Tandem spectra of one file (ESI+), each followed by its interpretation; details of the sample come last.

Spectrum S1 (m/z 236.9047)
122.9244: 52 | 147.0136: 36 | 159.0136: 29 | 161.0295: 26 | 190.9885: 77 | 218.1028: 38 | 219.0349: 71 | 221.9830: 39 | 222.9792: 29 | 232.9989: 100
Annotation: No formula scored well. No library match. Elutes at 17 s.

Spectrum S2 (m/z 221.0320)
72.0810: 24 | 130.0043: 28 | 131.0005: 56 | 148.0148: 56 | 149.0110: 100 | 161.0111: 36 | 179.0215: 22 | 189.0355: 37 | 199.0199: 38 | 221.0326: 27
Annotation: Ion formula probably C6H10N2O5P+. Confidence 0.60. Elutes at 18 s.
Peak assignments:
  72.0810 C4H10N+
  148.0148 C4H7NO3P+ loss of C2H3NO2
  149.0110 C3H6N2O3P+ loss of C3H4O2
  161.0111 C4H6N2O3P+ loss of C2H4O2
  179.0215 C4H8N2O4P+ loss of C2H2O
  221.0326 C6H10N2O5P+ (precursor)

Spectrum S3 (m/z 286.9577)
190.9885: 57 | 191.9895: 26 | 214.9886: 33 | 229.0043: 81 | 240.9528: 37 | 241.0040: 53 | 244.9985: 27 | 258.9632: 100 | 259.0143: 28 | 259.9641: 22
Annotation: Losses from the precursor: CO to 258.9632, CH2O2 to 240.9528. No formula scored well. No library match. Elutes at 18 s.

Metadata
Source: Homo sapiens
MS platform: Q Exactive
Study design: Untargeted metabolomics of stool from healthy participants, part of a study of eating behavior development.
Material: stool
Clinical group: healthy
Extract: ethanol-water (9:1)
Method: C18 RP-UHPLC, Q Exactive, positive mode
Dataset: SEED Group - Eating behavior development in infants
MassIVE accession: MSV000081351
